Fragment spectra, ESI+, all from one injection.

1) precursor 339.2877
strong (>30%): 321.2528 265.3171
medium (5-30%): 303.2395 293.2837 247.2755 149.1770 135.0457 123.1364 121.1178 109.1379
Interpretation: Ion formula C21H39O3+; adduct and structure open. A better scan would help confirm this. Much of the strong signal is not assigned to this ion. It comes off at 772 s.

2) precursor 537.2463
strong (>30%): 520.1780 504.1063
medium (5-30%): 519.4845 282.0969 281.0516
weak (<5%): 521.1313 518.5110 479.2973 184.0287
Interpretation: Likely siloxane background ion. A better scan would help confirm this. (p = 0.93). It comes off at 776 s.

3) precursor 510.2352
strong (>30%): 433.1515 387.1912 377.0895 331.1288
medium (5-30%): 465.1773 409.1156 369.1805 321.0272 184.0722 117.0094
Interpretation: Neutral losses: C2H7N to 465.1773. It comes off at 776 s.

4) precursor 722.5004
strong (>30%): 291.2303 [C19H31O2+] 247.2041 [C17H27O+] 133.0852 [C6H13O3+]
medium (5-30%): 273.2203 [C19H29O+] 177.1111 [C8H17O4+] 165.0901 [C10H13O2+] 149.0955 [C10H13O+] 147.0797 [C10H11O+] 131.0692 [C6H11O3+] 121.0642 [C8H9O+]
Interpretation: [M+NH4]+ of C37H68O12; a weak lead is CCCCCCCCCc1ccc(OCCOCCOCCOCCOCCOCCOCCOCCOCCOCCOCCO)cc1 or something close to it. Class: Phenol ethers. (p = 0.53). It comes off at 779 s.
Ranked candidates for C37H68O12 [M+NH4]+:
  CCCCCCCCCc1ccc(OCCOCCOCCOCCOCCOCCOCCOCCOCCOCCOCCO)cc1 (0.28)
  CCCCCCC(C)(C)c1ccc(OCCOCCOCCOCCOCCOCCOCCOCCOCCOCCOCCO)cc1 (0.05)
  CCC(C)CCC(CC)c1ccc(OCCOCCOCCOCCOCCOCCOCCOCCOCCOCCOCCO)cc1 (0.05)
  CCCCCC(C)(CC)c1ccc(OCCOCCOCCOCCOCCOCCOCCOCCOCCOCCOCCO)cc1 (0.04)
  something else (0.58)

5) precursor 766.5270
strong (>30%): 291.2303 [C19H31O2+] 247.2040 [C17H27O+] 133.0852 [C6H13O3+]
medium (5-30%): 273.2198 [C19H29O+] 209.1156 [C12H17O3+] 177.1111 [C8H17O4+] 165.0901 [C10H13O2+] 147.0796 [C10H11O+] 131.0698 [C6H11O3+] 121.0641 [C8H9O+]
Interpretation: [M+NH4]+ of C39H72O13; a weak lead is CCCCCCCCCc1ccc(OCCOCCOCCOCCOCCOCCOCCOCCOCCOCCOCCOCCO)cc1 or something close to it. Class: Phenol ethers. (p = 0.53). It comes off at 781 s.
Ranked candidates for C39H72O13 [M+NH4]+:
  CCCCCCCCCc1ccc(OCCOCCOCCOCCOCCOCCOCCOCCOCCOCCOCCOCCO)cc1 (0.29)
  CCC(C)CCC(CC)c1ccc(OCCOCCOCCOCCOCCOCCOCCOCCOCCOCCOCCOCCO)cc1 (0.04)
  CCCCCCC(C)(C)c1ccc(OCCOCCOCCOCCOCCOCCOCCOCCOCCOCCOCCOCCO)cc1 (0.03)
  something else (0.64)

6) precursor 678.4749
strong (>30%): 291.2304 [C19H31O2+] 247.2043 [C17H27O+] 133.0853 [C6H13O3+]
medium (5-30%): 273.2195 [C19H29O+] 209.1157 [C12H17O3+] 177.1111 [C8H17O4+] 165.0902 [C10H13O2+] 147.0798 [C10H11O+] 131.0696 [C6H11O3+] 121.0643 [C8H9O+]
Interpretation: [M+NH4]+ of C35H64O11; a weak lead is CCCCCCCCCc1ccc(OCCOCCOCCOCCOCCOCCOCCOCCOCCOCCO)cc1 or something close to it. Class: Phenol ethers. (p = 0.53). It comes off at 788 s.
Ranked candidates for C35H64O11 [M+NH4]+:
  CCCCCCCCCc1ccc(OCCOCCOCCOCCOCCOCCOCCOCCOCCOCCO)cc1 (0.19)
  CC(C)CC(C)CC(C)c1ccc(OCCOCCOCCOCCOCCOCCOCCOCCOCCOCCO)cc1 (0.06)
  CCC(C)CCC(CC)c1ccc(OCCOCCOCCOCCOCCOCCOCCOCCOCCOCCO)cc1 (0.06)
  CCCCCCC(C)(C)c1ccc(OCCOCCOCCOCCOCCOCCOCCOCCOCCOCCO)cc1 (0.04)
  CC(C)CCCCCCc1ccc(OCCOCCOCCOCCOCCOCCOCCOCCOCCOCCO)cc1 (0.03)
  something else (0.62)

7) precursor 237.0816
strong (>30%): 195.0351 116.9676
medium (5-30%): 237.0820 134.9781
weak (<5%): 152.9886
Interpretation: Probably not a sample metabolite as such: calcium adduct ion, CaC8H21O3S+. (p = 0.93). It comes off at 803 s.

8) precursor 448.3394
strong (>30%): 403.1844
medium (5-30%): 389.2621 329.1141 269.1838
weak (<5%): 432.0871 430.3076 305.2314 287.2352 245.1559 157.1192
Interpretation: Tentative composition C27H46NO4+. Much of the strong signal is not assigned to this ion. It comes off at 805 s.

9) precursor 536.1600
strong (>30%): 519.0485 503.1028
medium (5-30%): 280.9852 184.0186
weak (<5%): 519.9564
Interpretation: Likely siloxane background ion. A better scan would help confirm this. (p = 0.93). It comes off at 809 s.

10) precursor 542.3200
strong (>30%): 483.2454 [C23H41NaO7P+ loss of C3H9N] 104.1065 [C5H14NO+]
medium (5-30%): 337.2716 146.9810 [C2H5NaO4P+]
weak (<5%): 542.3178 [C26H50NNaO7P+ (precursor)] 439.2190
Interpretation: C26H50NNaO7P+; most likely C26H50NO7P as [M+Na]+. No structure assigned. Class: Glycerophospholipids. (p = 0.97). It comes off at 816 s.

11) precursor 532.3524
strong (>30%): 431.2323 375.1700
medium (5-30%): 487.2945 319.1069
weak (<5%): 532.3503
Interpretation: Neutral losses: C2H7N to 487.2945. Tentative formulas, best first: C31H51NO4P+ 0.23. It comes off at 817 s.

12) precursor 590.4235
strong (>30%): 291.2304 [C19H31O2+] 247.2043 [C17H27O+] 165.0903 [C10H13O2+] 133.0853 121.0643 [C8H9O+]
medium (5-30%): 209.1153 [C12H17O3+] 177.1112 163.1108 [C11H15O+] 149.0956 [C10H13O+] 147.0797 [C10H11O+]
Interpretation: [M+NH4]+ of C31H56O9; a weak lead is CCCCCCCCCc1ccc(OCCOCCOCCOCCOCCOCCOCCOCCO)cc1 or something close to it. Class: Phenol ethers. (p = 0.52). It comes off at 832 s.
Ranked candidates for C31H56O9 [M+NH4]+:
  CCCCCCCCCc1ccc(OCCOCCOCCOCCOCCOCCOCCOCCO)cc1 (0.22)
  CCCCCCC(C)(C)c1ccc(OCCOCCOCCOCCOCCOCCOCCOCCO)cc1 (0.08)
  CCCCC(CCCC)c1ccc(OCCOCCOCCOCCOCCOCCOCCOCCO)cc1 (0.04)
  CCC(C)CCC(CC)c1ccc(OCCOCCOCCOCCOCCOCCOCCOCCO)cc1 (0.04)
  something else (0.62)

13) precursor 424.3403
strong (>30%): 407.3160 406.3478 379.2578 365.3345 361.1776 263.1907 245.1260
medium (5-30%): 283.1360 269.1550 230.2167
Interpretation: Tentative composition C25H46NO4+. It comes off at 837 s.

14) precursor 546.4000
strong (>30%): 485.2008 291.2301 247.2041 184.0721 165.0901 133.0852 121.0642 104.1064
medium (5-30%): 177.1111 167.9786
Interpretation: Low-mass fragments fit 104.1064 C5H14NO+. Often a marker: 104.1064 (choline); isomers are possible. It comes off at 840 s.

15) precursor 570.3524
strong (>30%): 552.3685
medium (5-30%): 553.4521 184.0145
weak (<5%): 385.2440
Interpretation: Ion formula C30H53NO7P+; adduct and structure open. A better scan would help confirm this. Much of the strong signal is not assigned to this ion. It comes off at 847 s.

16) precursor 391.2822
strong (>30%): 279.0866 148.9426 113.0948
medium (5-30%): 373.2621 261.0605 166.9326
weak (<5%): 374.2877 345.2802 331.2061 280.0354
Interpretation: Tentative composition C24H39O4+. Much of the strong signal is not assigned to this ion. It comes off at 863 s.

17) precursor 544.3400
strong (>30%): 184.0722 [C5H15NO4P+] 104.1065 [C5H14NO+]
medium (5-30%): 544.3366 [C28H51NO7P+ (precursor)] 526.3263 [C28H49NO6P+ loss of H2O]
weak (<5%): 258.1084
Interpretation: Probably LPC 20:4, C28H50NO7P, as [M+H]+. (p = 0.89). It comes off at 864 s.

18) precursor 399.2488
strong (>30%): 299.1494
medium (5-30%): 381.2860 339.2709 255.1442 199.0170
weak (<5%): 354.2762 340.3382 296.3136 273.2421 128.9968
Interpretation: Ion formula C18H40O7P+; adduct and structure open. A better scan would help confirm this. Much of the strong signal is not assigned to this ion. It comes off at 870 s.

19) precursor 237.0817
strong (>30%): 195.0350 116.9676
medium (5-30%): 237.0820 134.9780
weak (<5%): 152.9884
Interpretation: Probably not a sample metabolite as such: calcium adduct ion, CaC8H21O3S+. (p = 0.93). It comes off at 871 s.

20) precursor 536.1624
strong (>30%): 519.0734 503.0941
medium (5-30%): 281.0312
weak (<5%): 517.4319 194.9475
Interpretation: Likely siloxane background ion. A better scan would help confirm this. (p = 0.93). It comes off at 876 s.

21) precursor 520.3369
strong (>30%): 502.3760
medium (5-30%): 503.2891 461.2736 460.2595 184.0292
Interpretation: Ion formula C26H51NO7P+; adduct and structure open. A better scan would help confirm this. Much of the strong signal is not assigned to this ion. It comes off at 885 s.

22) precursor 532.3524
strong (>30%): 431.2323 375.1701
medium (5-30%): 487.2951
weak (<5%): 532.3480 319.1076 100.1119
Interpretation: Neutral losses: C2H7N to 487.2951. Tentative formulas, best first: C31H51NO4P+ 0.24. It comes off at 886 s.

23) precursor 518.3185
strong (>30%): 459.2461 [C21H41NaO7P+ loss of C3H9N] 313.2723 [C19H37O3+] 146.9811 [C2H5NaO4P+]
medium (5-30%): 518.3192 [C24H50NNaO7P+ (precursor)]
weak (<5%): 335.2544 257.2462 104.1065
Interpretation: C24H50NNaO7P+; most likely C24H50NO7P as [M+Na]+. No structure assigned. Class: Glycerophospholipids. (p = 1.00). It comes off at 889 s.

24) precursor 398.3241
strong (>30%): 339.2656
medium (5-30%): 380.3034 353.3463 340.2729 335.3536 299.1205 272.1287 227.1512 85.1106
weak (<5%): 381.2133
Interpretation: Ion formula C23H44NO4+; adduct and structure open. A better scan would help confirm this. Much of the strong signal is not assigned to this ion. It comes off at 893 s.

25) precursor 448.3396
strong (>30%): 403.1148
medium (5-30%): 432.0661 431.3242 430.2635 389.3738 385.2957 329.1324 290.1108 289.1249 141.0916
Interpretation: Tentative composition C27H46NO4+. Much of the strong signal is not assigned to this ion. It comes off at 894 s.

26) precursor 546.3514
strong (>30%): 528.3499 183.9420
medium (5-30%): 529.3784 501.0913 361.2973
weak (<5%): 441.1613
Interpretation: Ion formula C28H53NO7P+; adduct and structure open. A better scan would help confirm this. It comes off at 898 s.

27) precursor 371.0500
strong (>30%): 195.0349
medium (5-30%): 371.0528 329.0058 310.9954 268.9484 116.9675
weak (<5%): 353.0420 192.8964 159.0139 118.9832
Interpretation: Tentative formulas, best first: C15H16FN2O4S2+ 0.36. It comes off at 898 s.

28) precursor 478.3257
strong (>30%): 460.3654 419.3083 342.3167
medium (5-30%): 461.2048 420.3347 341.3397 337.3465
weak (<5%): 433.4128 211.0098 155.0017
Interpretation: Tentative composition C24H49NO6P+. A better scan would help confirm this. It comes off at 911 s.

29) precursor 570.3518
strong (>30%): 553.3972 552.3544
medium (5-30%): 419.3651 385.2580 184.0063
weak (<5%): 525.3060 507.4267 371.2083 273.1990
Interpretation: Ion formula C30H53NO7P+; adduct and structure open. A better scan would help confirm this. Much of the strong signal is not assigned to this ion. It comes off at 922 s.

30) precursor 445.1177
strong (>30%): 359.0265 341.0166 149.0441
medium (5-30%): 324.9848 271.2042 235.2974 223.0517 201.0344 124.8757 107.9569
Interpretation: Likely siloxane background ion. (p = 0.95). It comes off at 930 s.

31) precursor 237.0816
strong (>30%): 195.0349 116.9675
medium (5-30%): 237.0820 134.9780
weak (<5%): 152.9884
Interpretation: Probably not a sample metabolite as such: calcium adduct ion, CaC8H21O3S+. (p = 0.93). It comes off at 932 s.

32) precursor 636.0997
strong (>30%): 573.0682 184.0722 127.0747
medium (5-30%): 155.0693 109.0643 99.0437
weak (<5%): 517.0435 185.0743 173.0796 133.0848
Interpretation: Low-mass fragments fit 109.0643 C7H9O+, 99.0437 C5H7O2+. It comes off at 936 s.

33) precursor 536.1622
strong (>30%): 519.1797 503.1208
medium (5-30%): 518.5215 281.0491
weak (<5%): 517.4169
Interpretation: Likely siloxane background ion. A better scan would help confirm this. (p = 0.93). It comes off at 939 s.

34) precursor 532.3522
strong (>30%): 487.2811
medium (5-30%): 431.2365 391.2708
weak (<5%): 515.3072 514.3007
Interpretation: Tentative formulas, best first: C31H51NO4P+ 0.47. It comes off at 948 s.

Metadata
Species: Mus musculus
Instrument: LTQ Orbitrap Velos
Study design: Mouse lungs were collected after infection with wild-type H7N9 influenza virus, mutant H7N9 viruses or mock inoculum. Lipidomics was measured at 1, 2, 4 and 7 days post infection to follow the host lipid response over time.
Run details: material: lung; time: 4 days; method: lipidomics LC-MS/MS positive mode, LTQ Orbitrap Velos
Data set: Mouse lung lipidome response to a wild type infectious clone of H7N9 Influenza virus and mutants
Keywords: omics, lipidomics, H7N9
Accession: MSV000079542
